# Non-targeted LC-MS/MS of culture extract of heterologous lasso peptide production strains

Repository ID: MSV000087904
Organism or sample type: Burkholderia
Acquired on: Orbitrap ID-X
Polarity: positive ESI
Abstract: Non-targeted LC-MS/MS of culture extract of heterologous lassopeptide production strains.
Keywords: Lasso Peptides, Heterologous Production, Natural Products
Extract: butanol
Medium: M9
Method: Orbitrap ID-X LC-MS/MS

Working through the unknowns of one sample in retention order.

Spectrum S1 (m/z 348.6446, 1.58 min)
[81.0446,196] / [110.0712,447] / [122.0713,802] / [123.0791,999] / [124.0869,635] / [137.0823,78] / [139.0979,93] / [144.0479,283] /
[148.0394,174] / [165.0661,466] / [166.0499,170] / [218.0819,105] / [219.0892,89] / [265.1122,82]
Fragments with one fitting formula: 139.0979 C6H11N4+, 137.0823 C6H9N4+, 124.0869 C6H10N3+, 122.0713 C6H8N3+, 110.0712 C5H8N3+, 81.0446 C4H5N2+. Often a marker: 110.0712 (histidine immonium); isomers are possible.

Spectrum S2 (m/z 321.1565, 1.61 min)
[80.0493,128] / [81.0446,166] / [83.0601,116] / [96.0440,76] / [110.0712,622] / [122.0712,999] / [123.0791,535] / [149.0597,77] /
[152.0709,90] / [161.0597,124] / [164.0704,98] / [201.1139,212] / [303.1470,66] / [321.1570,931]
Tentative composition C15H21N4O4+.
Assigned peaks: 80.0493 C5H6N+ | 81.0446 C4H5N2+ | 83.0601 C4H7N2+ | 96.0440 C5H6NO+ | 110.0712 C5H8N3+ | 122.0712 C6H8N3+ | 123.0791 C6H9N3+• | 149.0597 C9H9O2+ | 152.0709 C8H10NO2+ | 161.0597 C10H9O2+ | 164.0704 C9H10NO2+ | 201.1139 C11H13N4+ | 321.1570 precursor

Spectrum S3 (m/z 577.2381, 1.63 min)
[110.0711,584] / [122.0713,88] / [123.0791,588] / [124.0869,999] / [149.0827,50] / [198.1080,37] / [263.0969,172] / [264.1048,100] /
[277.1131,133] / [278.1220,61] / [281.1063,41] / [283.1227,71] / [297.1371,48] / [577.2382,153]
Fragments with one fitting formula: 124.0869 C6H10N3+, 122.0713 C6H8N3+, 110.0711 C5H8N3+. Often a marker: 110.0711 (histidine immonium); isomers are possible.

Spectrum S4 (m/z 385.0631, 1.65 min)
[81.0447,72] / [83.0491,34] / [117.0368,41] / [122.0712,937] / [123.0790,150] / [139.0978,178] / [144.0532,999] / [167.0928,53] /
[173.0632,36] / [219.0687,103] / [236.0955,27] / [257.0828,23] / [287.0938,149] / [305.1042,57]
Fragments with one fitting formula: 167.0928 C7H11N4O+, 139.0978 C6H11N4+, 122.0712 C6H8N3+, 81.0447 C4H5N2+.

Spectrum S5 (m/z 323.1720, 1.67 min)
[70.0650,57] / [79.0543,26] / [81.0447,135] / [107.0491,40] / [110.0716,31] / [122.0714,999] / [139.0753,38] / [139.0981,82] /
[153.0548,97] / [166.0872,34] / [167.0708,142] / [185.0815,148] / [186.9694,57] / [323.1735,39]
Tentative composition C15H23N4O4+.
Assigned peaks: 70.0650 C4H8N+ | 81.0447 C4H5N2+ | 107.0491 C7H7O+ | 122.0714 C6H8N3+ | 139.0981 C6H11N4+ | 153.0548 C8H9O3+ | 167.0708 C9H11O3+ | 185.0815 C9H13O4+ | 323.1735 precursor

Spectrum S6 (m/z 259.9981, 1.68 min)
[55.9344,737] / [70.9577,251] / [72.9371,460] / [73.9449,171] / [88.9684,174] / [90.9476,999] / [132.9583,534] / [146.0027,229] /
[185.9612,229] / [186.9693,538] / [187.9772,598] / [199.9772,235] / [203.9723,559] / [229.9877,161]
Likely inorganic or metal-containing ion.

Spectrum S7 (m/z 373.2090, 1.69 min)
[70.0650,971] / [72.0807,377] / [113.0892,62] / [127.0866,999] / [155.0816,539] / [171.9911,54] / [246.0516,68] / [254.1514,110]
Ion C16H29N4O6+, likely [M+H]+ of C16H28N4O6; structure open. A better scan would help confirm this.
Chance of each structure for C16H28N4O6 [M+H]+: CC(C)C(N)C(=O)NCC(=O)N1CCCC1C(=O)NC(C(=O)O)C(C)O (in silico) 0.13 | not listed 0.87
Assigned peaks: 70.0650 C4H8N+ | 72.0807 C4H10N+ | 127.0866 C6H11N2O+ | 155.0816 C7H11N2O2+

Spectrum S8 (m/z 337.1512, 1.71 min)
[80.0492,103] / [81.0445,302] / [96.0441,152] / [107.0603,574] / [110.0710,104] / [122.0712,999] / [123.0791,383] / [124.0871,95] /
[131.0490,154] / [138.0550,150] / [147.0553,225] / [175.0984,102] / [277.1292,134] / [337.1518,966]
Formula candidates: C15H21N4O5+ (97% of fragment height). Mass differences fit C2H4O2 to 277.1292, C6H10O5 to 175.0984. Fragments with one fitting formula: 138.0550 C7H8NO2+, 122.0712 C6H8N3+, 110.0710 C5H8N3+, 107.0603 C6H7N2+, 81.0445 C4H5N2+, 80.0492 C5H6N+.

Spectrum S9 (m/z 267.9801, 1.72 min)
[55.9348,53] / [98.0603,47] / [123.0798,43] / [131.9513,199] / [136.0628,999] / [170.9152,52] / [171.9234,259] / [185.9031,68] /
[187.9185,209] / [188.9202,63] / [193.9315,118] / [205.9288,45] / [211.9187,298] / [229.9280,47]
Likely inorganic or metal-containing ion.

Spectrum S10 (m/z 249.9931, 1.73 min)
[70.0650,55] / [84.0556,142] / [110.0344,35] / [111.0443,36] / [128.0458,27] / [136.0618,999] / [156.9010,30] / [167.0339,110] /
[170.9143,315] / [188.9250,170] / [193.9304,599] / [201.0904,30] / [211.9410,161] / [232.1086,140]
Mass differences fit C4H8 to 193.9304.

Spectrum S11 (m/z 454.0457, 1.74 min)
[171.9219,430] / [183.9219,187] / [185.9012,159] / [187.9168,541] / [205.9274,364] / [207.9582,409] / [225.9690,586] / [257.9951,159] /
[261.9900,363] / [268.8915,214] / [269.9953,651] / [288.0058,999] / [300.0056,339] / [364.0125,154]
Likely inorganic or metal-containing ion.

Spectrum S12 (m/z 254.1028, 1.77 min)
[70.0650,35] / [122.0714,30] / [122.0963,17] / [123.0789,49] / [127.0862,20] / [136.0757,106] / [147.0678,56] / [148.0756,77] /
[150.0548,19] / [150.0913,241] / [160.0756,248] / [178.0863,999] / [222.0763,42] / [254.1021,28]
Ion C12H16NO5+, likely [M+H]+ of C12H15NO5; structure open.
Assigned peaks: 136.0757 C8H10NO+ | 148.0756 C9H10NO+ | 150.0913 C9H12NO+ | 160.0756 C10H10NO+ loss of C2H6O4 | 178.0863 C10H12NO2+ loss of C2H4O3 | 222.0763 C11H12NO4+ loss of CH4O | 254.1021 precursor

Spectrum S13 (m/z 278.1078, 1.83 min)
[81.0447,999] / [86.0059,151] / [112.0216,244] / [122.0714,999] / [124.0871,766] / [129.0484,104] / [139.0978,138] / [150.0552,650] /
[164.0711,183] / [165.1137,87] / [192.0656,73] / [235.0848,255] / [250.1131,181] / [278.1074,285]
Formula candidates: C12H16N5OS+ (72% of fragment height). Mass differences fit CO to 250.1131. Fragments with one fitting formula: 139.0978 C6H11N4+, 124.0871 C6H10N3+, 122.0714 C6H8N3+, 81.0447 C4H5N2+.

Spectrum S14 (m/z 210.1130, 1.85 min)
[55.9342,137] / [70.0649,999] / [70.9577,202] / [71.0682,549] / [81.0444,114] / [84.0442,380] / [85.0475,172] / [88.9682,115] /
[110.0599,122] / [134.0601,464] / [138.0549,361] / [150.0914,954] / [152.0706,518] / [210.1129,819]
Ion C11H16NO3+, likely [M+H]+ of C11H15NO3; structure open.
Assigned peaks: 70.0649 C4H8N+ | 84.0442 C4H6NO+ | 110.0599 C6H8NO+ | 134.0601 C8H8NO+ loss of C3H8O2 | 138.0549 C7H8NO2+ loss of C4H8O | 150.0914 C9H12NO+ loss of C2H4O2 | 152.0706 C8H10NO2+ loss of C3H6O | 210.1129 precursor

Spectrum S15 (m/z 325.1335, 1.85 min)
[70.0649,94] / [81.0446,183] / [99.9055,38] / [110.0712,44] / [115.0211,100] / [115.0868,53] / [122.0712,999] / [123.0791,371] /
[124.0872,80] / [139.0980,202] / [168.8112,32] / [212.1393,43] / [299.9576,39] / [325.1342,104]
Formula candidates: C14H21N4O3S+ (88% of fragment height). If right, neutral C14H20N4O3S, [M+H]+. Assuming C14H21N4O3S+: fragments: 212.1393 C10H18N3O2+, 139.0980 C6H11N4+, 124.0872 C6H10N3+, 122.0712 C6H8N3+, 115.0868 C5H11N2O+, 115.0211 C5H7OS+, 110.0712 C5H8N3+, 81.0446 C4H5N2+, 70.0649 C4H8N+.

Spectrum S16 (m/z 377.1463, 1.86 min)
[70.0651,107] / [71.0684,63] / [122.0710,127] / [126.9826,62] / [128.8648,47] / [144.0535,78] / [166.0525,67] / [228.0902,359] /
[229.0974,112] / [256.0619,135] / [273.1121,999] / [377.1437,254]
Fragments with one fitting formula: 122.0710 C6H8N3+, 70.0651 C4H8N+.

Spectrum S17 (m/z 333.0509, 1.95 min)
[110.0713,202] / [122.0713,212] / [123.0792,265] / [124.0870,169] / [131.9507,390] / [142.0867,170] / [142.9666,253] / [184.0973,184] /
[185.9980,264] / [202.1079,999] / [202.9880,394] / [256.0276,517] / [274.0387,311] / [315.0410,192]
Fragments with one fitting formula: 142.0867 C7H12NO2+, 124.0870 C6H10N3+, 122.0713 C6H8N3+, 110.0713 C5H8N3+. Often a marker: 110.0713 (histidine immonium); isomers are possible.

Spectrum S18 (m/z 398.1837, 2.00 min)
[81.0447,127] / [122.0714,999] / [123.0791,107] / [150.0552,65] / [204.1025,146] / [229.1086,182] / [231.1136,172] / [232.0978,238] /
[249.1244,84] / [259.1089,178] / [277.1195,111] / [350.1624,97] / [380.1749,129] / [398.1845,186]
Fragments with one fitting formula: 122.0714 C6H8N3+, 81.0447 C4H5N2+.

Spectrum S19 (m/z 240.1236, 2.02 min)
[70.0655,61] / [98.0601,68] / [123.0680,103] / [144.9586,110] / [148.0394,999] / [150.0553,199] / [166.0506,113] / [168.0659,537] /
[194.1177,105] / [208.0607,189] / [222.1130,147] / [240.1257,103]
Tentative composition C12H18NO4+.

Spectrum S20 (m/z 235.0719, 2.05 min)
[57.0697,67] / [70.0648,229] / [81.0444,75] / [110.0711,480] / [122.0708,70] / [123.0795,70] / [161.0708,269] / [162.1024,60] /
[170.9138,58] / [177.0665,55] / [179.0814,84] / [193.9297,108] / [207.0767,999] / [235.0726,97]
Tentative composition C11H11N2O4+.
Assigned peaks: 81.0444 C4H5N2+ | 123.0795 C8H11O+ | 161.0708 C9H9N2O+ loss of C2H2O3 | 177.0665 C9H9N2O2+ loss of C2H2O2 | 179.0814 C9H11N2O2+ loss of C2O2 | 207.0767 C10H11N2O3+ loss of CO | 235.0726 precursor

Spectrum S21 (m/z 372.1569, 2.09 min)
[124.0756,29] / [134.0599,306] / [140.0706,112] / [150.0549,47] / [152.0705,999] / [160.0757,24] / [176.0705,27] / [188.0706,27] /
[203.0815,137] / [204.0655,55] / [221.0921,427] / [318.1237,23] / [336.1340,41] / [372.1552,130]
Ion C19H22N3O5+, likely [M+H]+ of C19H21N3O5; structure open.
Assigned peaks: 134.0599 C8H8NO+ | 140.0706 C7H10NO2+ | 150.0549 C8H8NO2+ | 152.0705 C8H10NO2+ | 203.0815 C11H11N2O2+ | 204.0655 C11H10NO3+ | 221.0921 C11H13N2O3+ | 336.1340 C19H18N3O3+ loss of 2 H2O | 372.1552 precursor

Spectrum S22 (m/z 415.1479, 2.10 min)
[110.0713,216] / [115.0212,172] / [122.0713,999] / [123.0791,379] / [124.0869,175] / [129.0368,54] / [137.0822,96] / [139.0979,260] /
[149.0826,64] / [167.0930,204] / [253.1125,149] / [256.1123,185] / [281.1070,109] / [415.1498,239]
Formula candidates: C17H27N4O4S2+ (97% of fragment height). Fragments with one fitting formula: 139.0979 C6H11N4+, 137.0822 C6H9N4+, 124.0869 C6H10N3+, 122.0713 C6H8N3+, 110.0713 C5H8N3+. Often a marker: 110.0713 (histidine immonium); isomers are possible.

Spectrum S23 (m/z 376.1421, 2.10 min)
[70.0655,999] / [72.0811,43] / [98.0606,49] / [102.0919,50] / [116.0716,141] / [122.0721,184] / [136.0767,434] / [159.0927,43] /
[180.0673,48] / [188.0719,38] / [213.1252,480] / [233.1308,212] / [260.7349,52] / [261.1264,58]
Fragments with one fitting formula: 102.0919 C5H12NO+, 70.0655 C4H8N+. Often a marker: 70.0655 (proline immonium); isomers are possible.

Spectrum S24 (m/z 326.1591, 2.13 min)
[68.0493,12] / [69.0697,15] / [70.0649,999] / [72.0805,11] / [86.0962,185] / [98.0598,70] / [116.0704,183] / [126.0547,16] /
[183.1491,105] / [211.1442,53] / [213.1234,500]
Fragments with one fitting formula: 116.0704 C5H10NO2+, 98.0598 C5H8NO+, 86.0962 C5H12N+, 70.0649 C4H8N+. Often a marker: 86.0962 (leucine or isoleucine immonium), 70.0649 (proline immonium); isomers are possible.

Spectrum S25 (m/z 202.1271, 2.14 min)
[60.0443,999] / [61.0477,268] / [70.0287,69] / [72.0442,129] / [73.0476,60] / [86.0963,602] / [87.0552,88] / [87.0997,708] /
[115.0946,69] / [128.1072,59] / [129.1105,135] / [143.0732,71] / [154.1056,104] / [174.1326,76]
Tentative composition C9H17N2O3+. What was isolated is the M+1 isotope of that ion.

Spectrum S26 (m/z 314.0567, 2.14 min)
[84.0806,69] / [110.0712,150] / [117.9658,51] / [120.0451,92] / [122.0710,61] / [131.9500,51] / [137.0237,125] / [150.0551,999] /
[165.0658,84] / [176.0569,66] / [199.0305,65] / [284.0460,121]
Formula candidates: C10H12N5O5S+ (89% of fragment height). Mass differences fit CH2O to 284.0460. Fragments with one fitting formula: 122.0710 C6H8N3+, 110.0712 C5H8N3+, 84.0806 C5H10N+.

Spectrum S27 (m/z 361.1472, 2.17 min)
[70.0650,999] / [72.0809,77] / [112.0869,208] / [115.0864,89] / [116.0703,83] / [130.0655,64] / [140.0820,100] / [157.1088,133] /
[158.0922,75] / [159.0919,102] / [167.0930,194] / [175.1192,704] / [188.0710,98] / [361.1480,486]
Formula candidates: C12H21N6O7+ (94% of fragment height). Fragments with one fitting formula: 159.0919 C10H11N2+, 158.0922 C6H12N3O2+, 140.0820 C6H10N3O+, 130.0655 C9H8N+, 116.0703 C5H10NO2+, 115.0864 C5H11N2O+, 112.0869 C5H10N3+, 72.0809 C4H10N+, 70.0650 C4H8N+. Often a marker: 70.0650 (proline immonium); isomers are possible.

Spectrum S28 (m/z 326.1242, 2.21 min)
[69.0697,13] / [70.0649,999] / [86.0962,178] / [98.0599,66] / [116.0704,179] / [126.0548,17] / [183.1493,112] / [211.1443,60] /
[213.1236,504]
Tentative composition C15H20NO7+. This spectrum alone may not be enough to confirm it.
Chance of each structure for C15H19NO7 [M+H]+: O=C(O)CCCC(=O)Nc1ccccc1C(=O)OCC(O)CO (in silico) 0.11 | not listed 0.89
Assigned peaks: 70.0649 C4H8N+ | 86.0962 C5H12N+ | 98.0599 C5H8NO+ | 116.0704 C5H10NO2+

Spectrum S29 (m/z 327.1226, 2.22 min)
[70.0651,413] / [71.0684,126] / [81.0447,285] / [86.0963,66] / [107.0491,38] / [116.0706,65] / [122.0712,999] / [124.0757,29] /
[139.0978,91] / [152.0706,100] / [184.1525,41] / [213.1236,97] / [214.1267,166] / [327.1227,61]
Formula candidates: C14H20ClN4O3+ (76% of fragment height). Fragments with one fitting formula: 152.0706 C8H10NO2+, 139.0978 C6H11N4+, 122.0712 C6H8N3+, 116.0706 C5H10NO2+, 86.0963 C5H12N+, 81.0447 C4H5N2+, 70.0651 C4H8N+. Often a marker: 70.0651 (proline immonium); isomers are possible.
